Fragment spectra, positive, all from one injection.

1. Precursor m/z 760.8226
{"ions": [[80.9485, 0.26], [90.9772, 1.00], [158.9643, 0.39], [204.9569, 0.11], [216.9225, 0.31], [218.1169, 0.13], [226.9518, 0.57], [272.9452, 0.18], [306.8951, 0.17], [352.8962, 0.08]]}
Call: Reads as salt cluster ion (C10H10O20ClNa12+). Estimated probability 0.89. Retention 837 s.

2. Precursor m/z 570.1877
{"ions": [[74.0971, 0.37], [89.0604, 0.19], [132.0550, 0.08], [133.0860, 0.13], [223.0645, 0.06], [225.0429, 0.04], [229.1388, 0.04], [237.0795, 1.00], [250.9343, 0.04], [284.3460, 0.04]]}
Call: Small ions: 133.0860 C6H13O3+, 89.0604 C4H9O2+, 74.0971 C4H12N+. Often a marker: 89.0604 (polyethylene glycol unit); isomers are possible. Retention 713 s.

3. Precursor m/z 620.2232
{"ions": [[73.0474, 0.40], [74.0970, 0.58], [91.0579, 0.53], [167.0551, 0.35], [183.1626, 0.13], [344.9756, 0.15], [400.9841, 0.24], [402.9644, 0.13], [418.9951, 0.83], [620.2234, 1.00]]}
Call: Small ions: 74.0970 C4H12N+. Retention 571 s.

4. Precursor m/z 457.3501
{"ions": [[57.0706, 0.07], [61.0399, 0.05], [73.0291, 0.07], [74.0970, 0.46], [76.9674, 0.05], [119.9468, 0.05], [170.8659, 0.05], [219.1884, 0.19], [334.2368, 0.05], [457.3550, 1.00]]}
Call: Small ions: 74.0970 C4H12N+, 73.0291 C3H5O2+. Retention 832 s.

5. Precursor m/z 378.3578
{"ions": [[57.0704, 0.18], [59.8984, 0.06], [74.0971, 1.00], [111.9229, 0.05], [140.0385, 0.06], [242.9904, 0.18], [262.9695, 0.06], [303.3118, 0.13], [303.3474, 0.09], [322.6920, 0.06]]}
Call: Small ions: 74.0971 C4H12N+, 57.0704 C4H9+. Retention 614 s.

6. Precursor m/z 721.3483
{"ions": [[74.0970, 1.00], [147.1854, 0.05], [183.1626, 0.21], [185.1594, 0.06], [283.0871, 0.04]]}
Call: Small ions: 74.0970 C4H12N+. Formula candidates: C43H49N2O8+ (score 0.22, explains 62%). Retention 664 s.

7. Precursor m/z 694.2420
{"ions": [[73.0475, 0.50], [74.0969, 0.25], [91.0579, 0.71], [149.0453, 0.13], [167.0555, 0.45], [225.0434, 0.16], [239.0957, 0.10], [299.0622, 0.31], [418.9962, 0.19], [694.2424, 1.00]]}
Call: Small ions: 149.0453 C5H9O5+, 74.0969 C4H12N+. Retention 587 s.

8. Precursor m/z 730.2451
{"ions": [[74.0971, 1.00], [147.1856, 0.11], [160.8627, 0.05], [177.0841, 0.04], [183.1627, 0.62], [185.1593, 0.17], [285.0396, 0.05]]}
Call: Small ions: 74.0971 C4H12N+. Formula candidates: C25H50NO19P2+ (score 0.09, explains 70%). Retention 688 s.

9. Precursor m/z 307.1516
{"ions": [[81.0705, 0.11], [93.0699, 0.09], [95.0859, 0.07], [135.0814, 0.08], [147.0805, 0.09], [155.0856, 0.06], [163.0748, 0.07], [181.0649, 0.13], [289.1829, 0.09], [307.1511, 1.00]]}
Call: Tentative composition C15H24NaO5+. Estimated probability 0.64. Retention 576 s.
Fragment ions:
- m/z 81.0705 C6H9+
- m/z 93.0699 C7H9+
- m/z 95.0859 C7H11+
- m/z 135.0814 C9H11O+
- m/z 147.0805 C10H11O+
- m/z 155.0856 C12H11+
- m/z 307.1511 C15H24NaO5+ (precursor)

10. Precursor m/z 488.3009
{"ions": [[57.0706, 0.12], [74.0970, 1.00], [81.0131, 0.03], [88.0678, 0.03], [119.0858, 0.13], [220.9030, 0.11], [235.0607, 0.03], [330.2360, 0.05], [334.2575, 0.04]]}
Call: Small ions: 119.0858 C9H11+, 74.0970 C4H12N+. Formula candidates: C28H42NO6+ (score 0.47, explains 59%). Retention 555 s.

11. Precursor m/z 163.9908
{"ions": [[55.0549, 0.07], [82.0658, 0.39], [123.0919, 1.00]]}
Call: Likely inorganic or metal-containing ion. A better scan would help confirm this. Estimated probability 0.78. Retention 877 s.

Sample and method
Source given for the study: environmental samples
MS platform: Q Exactive HF
Preparation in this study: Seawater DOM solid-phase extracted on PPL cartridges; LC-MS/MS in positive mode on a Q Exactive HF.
Material: seawater dissolved organic matter
Extract: PPL solid-phase extraction
Method: LC-MS/MS positive mode, Q Exactive HF
Setting: incubation experiment E1
Study: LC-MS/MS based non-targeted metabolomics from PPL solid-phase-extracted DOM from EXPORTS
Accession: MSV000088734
